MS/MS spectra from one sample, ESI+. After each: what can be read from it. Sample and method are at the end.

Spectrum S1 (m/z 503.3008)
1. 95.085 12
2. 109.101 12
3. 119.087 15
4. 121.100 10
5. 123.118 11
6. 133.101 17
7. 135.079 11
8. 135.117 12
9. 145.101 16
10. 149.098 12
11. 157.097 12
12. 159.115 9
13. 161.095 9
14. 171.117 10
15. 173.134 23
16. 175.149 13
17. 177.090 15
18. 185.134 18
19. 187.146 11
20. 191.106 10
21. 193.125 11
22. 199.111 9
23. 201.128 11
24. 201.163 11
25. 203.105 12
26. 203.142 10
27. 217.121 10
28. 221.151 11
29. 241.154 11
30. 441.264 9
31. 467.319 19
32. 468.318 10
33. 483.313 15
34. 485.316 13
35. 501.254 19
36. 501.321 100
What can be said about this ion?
Best ion formula, uncertain: C29H43O7+. RT = 4.4 min

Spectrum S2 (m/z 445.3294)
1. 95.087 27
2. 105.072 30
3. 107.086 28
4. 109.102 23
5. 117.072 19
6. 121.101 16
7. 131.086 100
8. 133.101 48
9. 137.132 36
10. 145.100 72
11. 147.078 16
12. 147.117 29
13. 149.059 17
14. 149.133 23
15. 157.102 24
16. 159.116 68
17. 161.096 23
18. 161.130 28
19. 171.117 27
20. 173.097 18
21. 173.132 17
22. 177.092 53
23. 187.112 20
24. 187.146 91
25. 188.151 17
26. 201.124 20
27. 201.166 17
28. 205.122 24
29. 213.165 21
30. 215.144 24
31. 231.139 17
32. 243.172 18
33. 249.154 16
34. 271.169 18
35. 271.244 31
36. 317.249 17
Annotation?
Tentatively CCC=CCC=CCC=CCC=CCC=CCCCC(=O)OC(CCCCC)CC(=O)O or a related isomer (C28H44O4, [M+H]+). RT = 4.5 min.
Peak assignments: m/z 271.169 C18H23O2+; m/z 231.139 C15H19O2+; m/z 215.144 C15H19O+; m/z 205.122 C13H17O2+; m/z 187.112 C13H15O+; m/z 173.132 C13H17+; m/z 173.097 C12H13O+; m/z 171.117 C13H15+; m/z 161.096 C11H13O+; m/z 159.116 C12H15+; m/z 149.133 C11H17+; m/z 149.059 C9H9O2+; m/z 147.117 C11H15+; m/z 145.100 C11H13+; m/z 137.132 C10H17+; m/z 133.101 C10H13+; m/z 131.086 C10H11+; m/z 121.101 C9H13+; m/z 109.102 C8H13+; m/z 107.086 C8H11+
Structure candidates for C28H44O4 [M+H]+, most likely first: CCC=CCC=CCC=CCC=CCC=CCCCC(=O)OC(CCCCC)CC(=O)O 13%; CCC=CCC=CCC=CCC=CCC=CCCCCCC(=O)OC(CCC)CC(=O)O 13%; none of these 74%

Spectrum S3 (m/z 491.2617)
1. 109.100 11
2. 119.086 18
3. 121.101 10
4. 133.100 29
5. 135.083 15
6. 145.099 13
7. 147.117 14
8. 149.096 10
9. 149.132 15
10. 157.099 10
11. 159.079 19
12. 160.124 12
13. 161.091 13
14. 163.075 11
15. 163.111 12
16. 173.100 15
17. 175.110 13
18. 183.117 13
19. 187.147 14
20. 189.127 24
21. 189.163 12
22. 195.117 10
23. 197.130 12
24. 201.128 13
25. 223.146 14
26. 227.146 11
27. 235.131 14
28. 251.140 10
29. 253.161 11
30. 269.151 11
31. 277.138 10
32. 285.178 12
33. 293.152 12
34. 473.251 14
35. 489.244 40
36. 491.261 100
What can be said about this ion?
Best ion formula, uncertain: C27H39O8+. This scan alone may not settle the call. RT = 4.3 min

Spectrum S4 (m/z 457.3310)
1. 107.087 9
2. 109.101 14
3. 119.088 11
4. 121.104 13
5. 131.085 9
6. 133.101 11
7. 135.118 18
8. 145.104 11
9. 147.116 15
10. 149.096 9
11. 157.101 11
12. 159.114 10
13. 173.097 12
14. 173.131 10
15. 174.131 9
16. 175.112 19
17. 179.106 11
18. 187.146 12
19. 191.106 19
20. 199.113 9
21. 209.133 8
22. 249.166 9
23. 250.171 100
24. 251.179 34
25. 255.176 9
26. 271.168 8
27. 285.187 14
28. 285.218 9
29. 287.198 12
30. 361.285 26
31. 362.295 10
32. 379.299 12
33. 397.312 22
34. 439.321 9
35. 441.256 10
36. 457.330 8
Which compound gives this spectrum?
The ion is C29H45O4+. This scan alone may not settle the call. RT = 4.4 min.
Peak assignments: m/z 457.330 precursor; m/z 439.321 C29H43O3+; m/z 397.312 C27H41O2+; m/z 379.299 C27H39O+; m/z 271.168 C18H23O2+; m/z 251.179 C19H23+; m/z 250.171 C19H22+•; m/z 209.133 C16H17+; m/z 191.106 C12H15O2+; m/z 179.106 C11H15O2+; m/z 175.112 C12H15O+; m/z 173.097 C12H13O+; m/z 157.101 C12H13+; m/z 149.096 C10H13O+; m/z 147.116 C11H15+; m/z 133.101 C10H13+; m/z 131.085 C10H11+; m/z 109.101 C8H13+
Structure candidates for C29H44O4 [M+H]+, most likely first: Callystatin A, CCC(C=CC1CC=CC(=O)O1)=CC(C)CC=CC(C)=CC(C)C(=O)C(C)C(O)C(C)CC 42%; none of these 58%

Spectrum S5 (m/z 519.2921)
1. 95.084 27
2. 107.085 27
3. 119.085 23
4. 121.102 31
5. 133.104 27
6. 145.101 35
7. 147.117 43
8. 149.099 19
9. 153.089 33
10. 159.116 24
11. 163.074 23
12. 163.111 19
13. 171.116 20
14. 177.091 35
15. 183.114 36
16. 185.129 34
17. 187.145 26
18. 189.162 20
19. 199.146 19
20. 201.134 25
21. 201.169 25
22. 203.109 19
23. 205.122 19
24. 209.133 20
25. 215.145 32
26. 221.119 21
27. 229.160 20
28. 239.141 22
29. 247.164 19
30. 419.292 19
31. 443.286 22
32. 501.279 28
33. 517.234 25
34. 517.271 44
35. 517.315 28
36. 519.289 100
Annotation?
Best ion formula, uncertain: C27H44NaO8+. RT = 4.5 min.
Peak assignments: m/z 519.289 precursor; m/z 239.141 C15H20NaO+; m/z 229.160 C16H21O+; m/z 209.133 C16H17+; m/z 205.122 C13H17O2+; m/z 177.091 C11H13O2+; m/z 171.116 C13H15+; m/z 163.111 C11H15O+; m/z 153.089 C7H14NaO2+; m/z 147.117 C11H15+; m/z 145.101 C11H13+; m/z 121.102 C9H13+; m/z 119.085 C9H11+; m/z 107.085 C8H11+

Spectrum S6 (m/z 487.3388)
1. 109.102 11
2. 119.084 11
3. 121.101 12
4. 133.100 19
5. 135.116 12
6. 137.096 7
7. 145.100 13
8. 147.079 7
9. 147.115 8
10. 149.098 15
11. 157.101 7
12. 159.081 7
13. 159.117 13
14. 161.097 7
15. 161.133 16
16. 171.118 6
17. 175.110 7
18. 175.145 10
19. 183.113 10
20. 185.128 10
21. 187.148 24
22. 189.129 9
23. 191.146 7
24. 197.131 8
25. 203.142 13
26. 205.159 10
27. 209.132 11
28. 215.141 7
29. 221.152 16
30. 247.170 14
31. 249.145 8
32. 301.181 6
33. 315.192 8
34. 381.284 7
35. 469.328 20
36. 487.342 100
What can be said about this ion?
The ion is C30H47O5+. This scan alone may not settle the call. RT = 4.4 min

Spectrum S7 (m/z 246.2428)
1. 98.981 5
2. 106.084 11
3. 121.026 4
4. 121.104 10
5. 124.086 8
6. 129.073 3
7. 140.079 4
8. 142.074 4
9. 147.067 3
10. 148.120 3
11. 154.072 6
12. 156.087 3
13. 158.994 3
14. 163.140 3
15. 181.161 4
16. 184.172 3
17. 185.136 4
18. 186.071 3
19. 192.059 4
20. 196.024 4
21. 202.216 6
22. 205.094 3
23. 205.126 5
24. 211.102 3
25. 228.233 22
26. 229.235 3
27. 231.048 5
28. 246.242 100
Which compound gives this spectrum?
Best ion formula, uncertain: C14H32NO2+. RT = 4.3 min

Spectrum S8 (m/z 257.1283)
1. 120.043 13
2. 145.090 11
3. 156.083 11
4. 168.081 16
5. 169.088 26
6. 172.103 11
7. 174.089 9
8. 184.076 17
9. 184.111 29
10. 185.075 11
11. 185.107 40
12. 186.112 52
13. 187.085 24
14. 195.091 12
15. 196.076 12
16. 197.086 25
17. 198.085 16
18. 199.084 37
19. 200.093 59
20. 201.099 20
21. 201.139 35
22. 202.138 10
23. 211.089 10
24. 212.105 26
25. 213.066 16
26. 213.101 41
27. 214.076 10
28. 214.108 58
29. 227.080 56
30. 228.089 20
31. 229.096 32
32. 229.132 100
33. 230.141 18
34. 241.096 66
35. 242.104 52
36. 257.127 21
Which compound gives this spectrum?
Best ion formula, uncertain: C15H17N2O2+. RT = 4.2 min.
Peak assignments: m/z 257.127 precursor; m/z 242.104 C14H14N2O2+•; m/z 241.096 C14H13N2O2+; m/z 229.132 C14H17N2O+; m/z 229.096 C13H13N2O2+; m/z 228.089 C13H12N2O2+•; m/z 213.101 C13H13N2O+; m/z 213.066 C12H9N2O2+; m/z 201.139 C13H17N2+; m/z 200.093 C12H12N2O+•; m/z 196.076 C13H10NO+; m/z 195.091 C13H11N2+; m/z 185.107 C12H13N2+; m/z 184.111 C13H14N+; m/z 184.076 C12H10NO+; m/z 169.088 C12H11N+•; m/z 168.081 C12H10N+

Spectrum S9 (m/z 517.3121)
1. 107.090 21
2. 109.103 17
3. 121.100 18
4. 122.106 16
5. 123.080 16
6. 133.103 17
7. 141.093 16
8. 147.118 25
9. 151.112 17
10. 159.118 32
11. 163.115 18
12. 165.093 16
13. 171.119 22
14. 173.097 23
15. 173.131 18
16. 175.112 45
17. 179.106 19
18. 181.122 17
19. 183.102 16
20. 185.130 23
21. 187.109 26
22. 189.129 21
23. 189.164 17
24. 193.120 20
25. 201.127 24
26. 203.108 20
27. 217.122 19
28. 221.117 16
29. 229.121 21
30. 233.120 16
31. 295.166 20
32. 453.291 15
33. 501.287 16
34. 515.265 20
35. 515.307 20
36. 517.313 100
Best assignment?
Best ion formula, uncertain: C28H46NaO7+. RT = 4.3 min

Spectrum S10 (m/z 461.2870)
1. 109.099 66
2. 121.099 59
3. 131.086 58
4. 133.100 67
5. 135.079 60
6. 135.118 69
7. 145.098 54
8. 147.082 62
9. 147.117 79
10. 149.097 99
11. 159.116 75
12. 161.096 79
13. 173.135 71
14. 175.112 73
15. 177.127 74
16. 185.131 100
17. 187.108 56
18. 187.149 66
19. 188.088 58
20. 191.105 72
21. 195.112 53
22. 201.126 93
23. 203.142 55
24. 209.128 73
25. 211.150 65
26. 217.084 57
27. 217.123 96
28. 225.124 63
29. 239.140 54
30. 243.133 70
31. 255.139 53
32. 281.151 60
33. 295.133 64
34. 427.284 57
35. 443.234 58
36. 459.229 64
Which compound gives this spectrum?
Best ion formula, uncertain: C27H41O6+. This scan alone may not settle the call. RT = 4.1 min

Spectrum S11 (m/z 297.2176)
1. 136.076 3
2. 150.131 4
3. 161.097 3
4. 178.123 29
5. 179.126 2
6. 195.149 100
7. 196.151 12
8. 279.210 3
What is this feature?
Ion C16H29N2O3+, likely [M+H]+ of C16H28N2O3; structure open. RT = 4.4 min.
Peak assignments: m/z 195.149 C11H19N2O+; m/z 178.123 C11H16NO+

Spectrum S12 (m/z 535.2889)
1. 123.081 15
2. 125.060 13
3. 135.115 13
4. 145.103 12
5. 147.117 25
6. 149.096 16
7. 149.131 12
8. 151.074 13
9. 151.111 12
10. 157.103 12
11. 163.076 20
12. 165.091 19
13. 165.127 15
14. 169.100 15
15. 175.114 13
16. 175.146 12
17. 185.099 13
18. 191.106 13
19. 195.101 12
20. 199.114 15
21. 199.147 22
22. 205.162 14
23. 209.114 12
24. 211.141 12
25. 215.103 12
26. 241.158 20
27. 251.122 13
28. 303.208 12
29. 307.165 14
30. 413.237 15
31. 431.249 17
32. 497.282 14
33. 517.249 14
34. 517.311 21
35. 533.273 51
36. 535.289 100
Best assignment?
Best ion formula, uncertain: C29H43O9+. RT = 4.3 min

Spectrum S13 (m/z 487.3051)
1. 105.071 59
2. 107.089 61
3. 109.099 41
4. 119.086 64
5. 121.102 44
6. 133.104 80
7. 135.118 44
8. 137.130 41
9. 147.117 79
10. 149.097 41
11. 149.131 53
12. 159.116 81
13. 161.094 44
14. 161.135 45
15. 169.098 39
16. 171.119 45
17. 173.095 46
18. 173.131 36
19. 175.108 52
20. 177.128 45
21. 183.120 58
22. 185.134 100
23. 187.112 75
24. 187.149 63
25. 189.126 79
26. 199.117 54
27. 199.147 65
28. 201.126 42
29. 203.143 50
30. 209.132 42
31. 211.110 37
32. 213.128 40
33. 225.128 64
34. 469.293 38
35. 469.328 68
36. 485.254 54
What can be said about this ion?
The ion is C29H43O6+. RT = 4.3 min

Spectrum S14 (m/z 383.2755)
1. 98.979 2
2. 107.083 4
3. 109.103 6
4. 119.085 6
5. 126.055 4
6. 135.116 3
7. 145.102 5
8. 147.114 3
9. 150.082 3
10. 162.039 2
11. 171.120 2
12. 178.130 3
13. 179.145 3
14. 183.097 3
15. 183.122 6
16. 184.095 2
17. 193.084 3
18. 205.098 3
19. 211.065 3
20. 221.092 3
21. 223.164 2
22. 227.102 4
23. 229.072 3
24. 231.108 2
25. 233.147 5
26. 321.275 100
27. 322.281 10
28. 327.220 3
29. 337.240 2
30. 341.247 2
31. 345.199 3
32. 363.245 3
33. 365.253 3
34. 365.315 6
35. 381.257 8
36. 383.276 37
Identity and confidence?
Best ion formula, uncertain: C20H40NaO5+. This ion alone may not settle the call. RT = 4.5 min.
Peak assignments: m/z 383.276 precursor; m/z 321.275 C19H38NaO2+; m/z 145.102 C11H13+; m/z 119.085 C9H11+

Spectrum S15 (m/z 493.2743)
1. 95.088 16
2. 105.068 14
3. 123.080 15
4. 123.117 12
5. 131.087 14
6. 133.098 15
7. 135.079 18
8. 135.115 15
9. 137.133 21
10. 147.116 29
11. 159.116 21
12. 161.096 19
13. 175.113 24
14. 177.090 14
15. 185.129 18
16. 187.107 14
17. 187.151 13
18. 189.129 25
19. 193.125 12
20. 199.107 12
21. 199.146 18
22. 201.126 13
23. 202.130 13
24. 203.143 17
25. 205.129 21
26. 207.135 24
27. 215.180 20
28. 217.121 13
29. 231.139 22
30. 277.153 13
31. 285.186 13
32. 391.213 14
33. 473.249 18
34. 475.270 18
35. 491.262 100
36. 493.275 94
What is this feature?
Best ion formula, uncertain: C25H42NaO8+. This scan alone may not settle the call. RT = 4.2 min

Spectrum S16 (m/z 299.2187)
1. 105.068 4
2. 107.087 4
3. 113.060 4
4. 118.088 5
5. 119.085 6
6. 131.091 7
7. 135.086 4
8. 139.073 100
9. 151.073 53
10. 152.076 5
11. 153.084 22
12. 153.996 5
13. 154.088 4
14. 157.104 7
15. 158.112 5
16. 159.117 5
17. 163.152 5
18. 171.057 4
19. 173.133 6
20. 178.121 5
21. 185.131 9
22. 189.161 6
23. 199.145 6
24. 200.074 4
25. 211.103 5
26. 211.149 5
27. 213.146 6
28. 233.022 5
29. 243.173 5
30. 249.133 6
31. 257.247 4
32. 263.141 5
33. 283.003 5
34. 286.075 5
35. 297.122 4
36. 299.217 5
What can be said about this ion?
Ion C13H27N6O2+, likely [M+H]+ of C13H26N6O2; structure open. This scan alone may not settle the call. RT = 4.2 min.
Peak assignments: m/z 299.217 precursor; m/z 213.146 C8H17N6O+; m/z 119.085 C9H11+; m/z 113.060 C6H9O2+
Structure candidates for C13H26N6O2 [M+H]+, most likely first: 2-N,4-N-bis(butoxymethyl)-1,3,5-triazine-2,4,6-triamine, CCCCOCNc1nc(N)nc(NCOCCCC)n1 38%; 2-N,2-N-bis(butoxymethyl)-1,3,5-triazine-2,4,6-triamine, CCCCOCN(COCCCC)c1nc(N)nc(N)n1 20%; none of these 42%

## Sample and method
Source: Atta texana
MS platform: maXis
Extract: dichloromethane-methanol (2:1)
Method: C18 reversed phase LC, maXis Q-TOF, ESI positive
Setting: fungus garden layer C
Material: fungus garden
Data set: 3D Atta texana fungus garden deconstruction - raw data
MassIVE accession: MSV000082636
